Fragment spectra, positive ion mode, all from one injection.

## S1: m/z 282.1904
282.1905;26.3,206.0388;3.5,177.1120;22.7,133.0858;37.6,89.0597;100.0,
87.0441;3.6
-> [M+NH4]+ of C12H24O6, probably 18-Crown-6, C1COCCOCCOCCOCCOCCO1. Confidence 0.79. Eluted at 128 s.
Peaks:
282.1905 = C12H28NO6+ (precursor)
177.1120 = C8H17O4+
89.0597 = C4H9O2+
Chance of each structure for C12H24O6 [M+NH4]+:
18-Crown-6, C1COCCOCCOCCOCCOCCO1 0.79
not listed 0.21

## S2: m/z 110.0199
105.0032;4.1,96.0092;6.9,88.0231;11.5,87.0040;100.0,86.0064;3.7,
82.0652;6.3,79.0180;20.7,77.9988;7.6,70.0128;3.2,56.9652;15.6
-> Probably not a sample metabolite as such: magnesium adduct ion, MgC2H4N3O+. This scan alone may not settle the call. Confidence 0.89. Eluted at 131 s.

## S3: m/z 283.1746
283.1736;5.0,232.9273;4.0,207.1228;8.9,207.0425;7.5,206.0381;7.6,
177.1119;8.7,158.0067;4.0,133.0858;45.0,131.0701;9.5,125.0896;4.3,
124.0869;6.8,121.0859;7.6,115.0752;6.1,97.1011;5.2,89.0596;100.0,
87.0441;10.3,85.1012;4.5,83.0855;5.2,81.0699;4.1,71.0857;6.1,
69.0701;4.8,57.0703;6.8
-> [M+H]+ of C12H26O7, probably Hexaethylene glycol, OCCOCCOCCOCCOCCOCCO. Confidence 0.78. Eluted at 131 s.
Peaks:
283.1736 = C12H27O7+ (precursor)
207.1228 = C9H19O5+ (loss of C3H8O2)
177.1119 = C8H17O4+
131.0701 = C6H11O3+
121.0859 = C5H13O3+
115.0752 = C6H11O2+
97.1011 = C7H13+
89.0596 = C4H9O2+
87.0441 = C4H7O2+
85.1012 = C6H13+
83.0855 = C6H11+
81.0699 = C6H9+
71.0857 = C5H11+
69.0701 = C5H9+
57.0703 = C4H9+
Chance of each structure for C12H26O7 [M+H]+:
Hexaethylene glycol, OCCOCCOCCOCCOCCOCCO 0.78
not listed 0.22

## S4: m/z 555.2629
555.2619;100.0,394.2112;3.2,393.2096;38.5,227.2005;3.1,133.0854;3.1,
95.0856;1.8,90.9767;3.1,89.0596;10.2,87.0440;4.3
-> C22H44NaO14+; most likely C22H44O14 as [M+Na]+. No structure assigned. Confidence 0.75. Eluted at 131 s.
Peaks:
555.2619 = C22H44NaO14+ (precursor)
393.2096 = C16H34NaO9+
227.2005 = C14H27O2+
95.0856 = C7H11+
89.0596 = C4H9O2+
87.0440 = C4H7O2+
Chance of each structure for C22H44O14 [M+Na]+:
OCCOCCOCCOCCOCCOCCOCCOCCOC1OC(CO)C(O)C(O)C1O (in silico) 0.18
not listed 0.82

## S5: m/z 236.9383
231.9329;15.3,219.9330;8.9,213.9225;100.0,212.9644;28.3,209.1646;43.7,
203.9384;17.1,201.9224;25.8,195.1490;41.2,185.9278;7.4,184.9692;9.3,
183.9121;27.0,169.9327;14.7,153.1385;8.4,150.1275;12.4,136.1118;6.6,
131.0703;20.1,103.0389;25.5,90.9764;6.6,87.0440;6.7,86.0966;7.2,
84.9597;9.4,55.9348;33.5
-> Likely inorganic or metal-containing ion. Confidence 0.80. Eluted at 132 s.

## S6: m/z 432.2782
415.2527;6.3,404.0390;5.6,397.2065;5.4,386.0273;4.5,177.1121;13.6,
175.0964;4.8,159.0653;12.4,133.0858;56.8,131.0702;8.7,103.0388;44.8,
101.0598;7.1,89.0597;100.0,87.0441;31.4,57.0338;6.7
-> [M+NH4]+ of C18H38O10, probably Nonaethylene glycol, OCCOCCOCCOCCOCCOCCOCCOCCOCCO. Class: Organooxygen compounds. Confidence 0.83. Eluted at 132 s.
Peaks:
415.2527 = C18H39O10+ (loss of NH3)
177.1121 = C8H17O4+
175.0964 = C8H15O4+
159.0653 = C7H11O4+
131.0702 = C6H11O3+
103.0388 = C4H7O3+
101.0598 = C5H9O2+
89.0597 = C4H9O2+
87.0441 = C4H7O2+
57.0338 = C3H5O+
Chance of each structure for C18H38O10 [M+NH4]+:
Nonaethylene glycol, OCCOCCOCCOCCOCCOCCOCCOCCOCCO 0.83
not listed 0.17

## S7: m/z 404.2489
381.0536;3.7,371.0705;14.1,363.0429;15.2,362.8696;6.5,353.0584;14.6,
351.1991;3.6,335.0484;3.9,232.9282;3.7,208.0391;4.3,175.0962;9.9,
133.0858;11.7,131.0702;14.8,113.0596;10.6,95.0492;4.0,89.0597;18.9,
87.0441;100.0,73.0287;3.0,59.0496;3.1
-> Tentative composition C16H38NO10+. Another ion of the same compound would help confirm this. Confidence 0.68. Eluted at 132 s.
Peaks:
175.0962 = C8H15O4+
131.0702 = C6H11O3+
113.0596 = C6H9O2+
89.0597 = C4H9O2+
87.0441 = C4H7O2+

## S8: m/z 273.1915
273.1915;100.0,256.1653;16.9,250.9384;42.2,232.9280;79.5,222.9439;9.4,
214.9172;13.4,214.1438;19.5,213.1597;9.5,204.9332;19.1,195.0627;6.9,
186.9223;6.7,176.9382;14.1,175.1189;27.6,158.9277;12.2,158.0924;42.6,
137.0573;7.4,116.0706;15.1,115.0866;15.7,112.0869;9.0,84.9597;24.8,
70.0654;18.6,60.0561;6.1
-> Tentative composition C12H25N4O3+. This scan alone may not settle the call. Eluted at 133 s.

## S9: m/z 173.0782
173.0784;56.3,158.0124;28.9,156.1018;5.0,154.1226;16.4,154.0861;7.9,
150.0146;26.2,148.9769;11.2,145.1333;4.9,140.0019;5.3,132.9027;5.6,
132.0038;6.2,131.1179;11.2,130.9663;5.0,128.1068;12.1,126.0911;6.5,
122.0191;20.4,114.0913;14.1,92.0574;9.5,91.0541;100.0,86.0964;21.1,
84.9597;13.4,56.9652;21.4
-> Unknown. Eluted at 133 s.

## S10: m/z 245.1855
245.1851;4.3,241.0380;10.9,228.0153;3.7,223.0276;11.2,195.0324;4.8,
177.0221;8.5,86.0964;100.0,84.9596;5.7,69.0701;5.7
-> C12H25N2O3+; most likely C12H24N2O3 as [M+H]+. No structure assigned. Class: Carboxylic acids and derivatives. This scan alone may not settle the call. Confidence 0.92. Eluted at 134 s.
Peaks:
245.1851 = C12H25N2O3+ (precursor)
86.0964 = C5H12N+
69.0701 = C5H9+

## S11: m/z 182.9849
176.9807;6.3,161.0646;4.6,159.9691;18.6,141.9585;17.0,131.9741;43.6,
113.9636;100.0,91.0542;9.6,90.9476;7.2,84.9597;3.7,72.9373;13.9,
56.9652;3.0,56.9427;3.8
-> Likely inorganic or metal-containing ion. Confidence 0.80. Eluted at 134 s.

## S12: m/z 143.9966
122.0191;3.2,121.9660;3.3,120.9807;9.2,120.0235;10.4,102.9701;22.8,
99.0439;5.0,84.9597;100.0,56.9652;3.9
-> Likely inorganic or metal-containing ion. Confidence 0.80. Eluted at 134 s.

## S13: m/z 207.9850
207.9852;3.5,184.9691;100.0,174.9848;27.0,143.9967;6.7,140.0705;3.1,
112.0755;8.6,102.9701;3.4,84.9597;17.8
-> Likely inorganic or metal-containing ion. Confidence 0.80. Eluted at 135 s.

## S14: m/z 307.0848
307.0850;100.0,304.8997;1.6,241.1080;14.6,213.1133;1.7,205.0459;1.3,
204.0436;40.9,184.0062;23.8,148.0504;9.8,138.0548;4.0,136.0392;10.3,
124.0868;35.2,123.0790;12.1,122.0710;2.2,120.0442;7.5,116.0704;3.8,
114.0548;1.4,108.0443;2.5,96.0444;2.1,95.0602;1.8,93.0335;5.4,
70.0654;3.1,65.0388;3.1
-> [M+H]+ of C13H14N4O3S, probably Cc1cc(C)nc(NS(=O)(=O)c2ccc(NC=O)cc2)n1. Confidence 0.73. Eluted at 135 s.
Peaks:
307.0850 = C13H15N4O3S+ (precursor)
241.1080 = C13H13N4O+ (loss of H2O2S)
213.1133 = C12H13N4+ (loss of CH2O3S)
204.0436 = C6H10N3O3S+
184.0062 = C7H6NO3S+
148.0504 = C7H6N3O+
138.0548 = C7H8NO2+
136.0392 = C7H6NO2+
124.0868 = C6H10N3+
123.0790 = C6H9N3+•
122.0710 = C6H8N3+
120.0442 = C7H6NO+
116.0704 = C5H10NO2+
108.0443 = C6H6NO+
96.0444 = C5H6NO+
95.0602 = C5H7N2+
93.0335 = C6H5O+
70.0654 = C4H8N+
65.0388 = C5H5+
Chance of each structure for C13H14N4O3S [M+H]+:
Cc1cc(C)nc(NS(=O)(=O)c2ccc(NC=O)cc2)n1 0.73
not listed 0.27

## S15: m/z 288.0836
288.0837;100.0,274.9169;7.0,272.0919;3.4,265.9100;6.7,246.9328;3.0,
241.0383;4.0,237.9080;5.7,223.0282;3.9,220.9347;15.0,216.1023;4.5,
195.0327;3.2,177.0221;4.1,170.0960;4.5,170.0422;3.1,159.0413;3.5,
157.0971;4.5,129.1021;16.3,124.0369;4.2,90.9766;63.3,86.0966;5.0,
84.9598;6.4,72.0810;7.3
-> Ion formula C13H15NNaO5+; adduct and structure open. This scan alone may not settle the call. Eluted at 135 s.

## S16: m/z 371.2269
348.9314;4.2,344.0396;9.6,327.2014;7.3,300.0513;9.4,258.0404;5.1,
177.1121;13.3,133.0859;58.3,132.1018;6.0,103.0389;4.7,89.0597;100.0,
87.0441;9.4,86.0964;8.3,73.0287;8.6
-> [M+H]+ of C16H34O9, probably Octaethylene glycol, OCCOCCOCCOCCOCCOCCOCCOCCO. Confidence 0.87. Eluted at 136 s.
Peaks:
327.2014 = C14H31O8+ (loss of C2H4O)
177.1121 = C8H17O4+
103.0389 = C4H7O3+
89.0597 = C4H9O2+
87.0441 = C4H7O2+
73.0287 = C3H5O2+
Chance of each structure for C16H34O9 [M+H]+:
Octaethylene glycol, OCCOCCOCCOCCOCCOCCOCCOCCO 0.87
not listed 0.13

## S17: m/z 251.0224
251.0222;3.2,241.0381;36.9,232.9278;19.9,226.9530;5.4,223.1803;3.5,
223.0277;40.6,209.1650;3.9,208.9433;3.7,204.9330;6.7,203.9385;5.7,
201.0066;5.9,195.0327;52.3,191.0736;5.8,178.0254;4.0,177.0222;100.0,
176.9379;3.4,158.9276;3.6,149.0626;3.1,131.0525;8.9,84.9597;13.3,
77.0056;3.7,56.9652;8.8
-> Probably not a sample metabolite as such: calcium adduct ion, CaC10H11O5+. Confidence 0.95. Eluted at 136 s.

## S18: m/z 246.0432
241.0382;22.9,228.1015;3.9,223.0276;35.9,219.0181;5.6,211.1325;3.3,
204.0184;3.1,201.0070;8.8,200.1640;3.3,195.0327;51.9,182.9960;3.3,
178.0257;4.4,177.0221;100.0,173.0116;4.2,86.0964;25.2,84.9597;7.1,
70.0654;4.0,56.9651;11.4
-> Probably not a sample metabolite as such: calcium adduct ion, CaC11H12NO3+. Confidence 0.63. Eluted at 136 s.

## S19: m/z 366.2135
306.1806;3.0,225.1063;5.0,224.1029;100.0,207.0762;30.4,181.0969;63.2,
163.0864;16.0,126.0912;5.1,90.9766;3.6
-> Tentative composition C17H28N5O4+. Confidence 0.61. Eluted at 137 s.
Peaks:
224.1029 = C10H14N3O3+
207.0762 = C10H11N2O3+
181.0969 = C9H13N2O2+
163.0864 = C9H11N2O+
126.0912 = C7H12NO+

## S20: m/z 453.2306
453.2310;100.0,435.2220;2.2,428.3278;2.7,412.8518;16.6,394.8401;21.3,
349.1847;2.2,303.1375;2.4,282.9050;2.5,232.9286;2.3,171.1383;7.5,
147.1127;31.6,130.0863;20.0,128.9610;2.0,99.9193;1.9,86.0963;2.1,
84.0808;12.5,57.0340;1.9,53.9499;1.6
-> Tentative composition C19H34N4NaO7+. Another ion of the same compound would help confirm this. Confidence 0.69. Eluted at 139 s.
Peaks:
453.2310 = C19H34N4NaO7+ (precursor)
435.2220 = C19H32N4NaO6+ (loss of H2O)
171.1383 = C10H19O2+
147.1127 = C6H15N2O2+
130.0863 = C6H12NO2+
86.0963 = C5H12N+
84.0808 = C5H10N+
57.0340 = C3H5O+

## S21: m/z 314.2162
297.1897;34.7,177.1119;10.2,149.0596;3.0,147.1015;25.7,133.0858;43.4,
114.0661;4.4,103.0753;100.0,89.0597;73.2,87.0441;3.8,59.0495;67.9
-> [M+NH4]+ of C13H28O7, probably hexaethylene glycol monomethyl ether, COCCOCCOCCOCCOCCOCCO. Class: Organooxygen compounds. Confidence 0.78. Eluted at 139 s.
Peaks:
297.1897 = C13H29O7+ (loss of NH3)
147.1015 = C7H15O3+
103.0753 = C5H11O2+
89.0597 = C4H9O2+
59.0495 = C3H7O+
Chance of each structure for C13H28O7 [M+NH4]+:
hexaethylene glycol monomethyl ether, COCCOCCOCCOCCOCCOCCO 0.78
not listed 0.22

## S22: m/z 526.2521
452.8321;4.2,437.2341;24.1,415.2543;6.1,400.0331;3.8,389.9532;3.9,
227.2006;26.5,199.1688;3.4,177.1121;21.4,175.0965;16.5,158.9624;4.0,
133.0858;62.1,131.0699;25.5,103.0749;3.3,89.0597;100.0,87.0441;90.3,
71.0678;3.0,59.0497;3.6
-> Fragments with one fitting formula: 89.0597 C4H9O2+, 87.0441 C4H7O2+. Eluted at 139 s.

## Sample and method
Species: Homo sapiens
MS platform: Q Exactive
Study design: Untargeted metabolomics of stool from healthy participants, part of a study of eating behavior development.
Clinical group: healthy
Material: stool
Extract: ethanol-water (9:1)
Method: C18 RP-UHPLC, Q Exactive, positive mode
Dataset: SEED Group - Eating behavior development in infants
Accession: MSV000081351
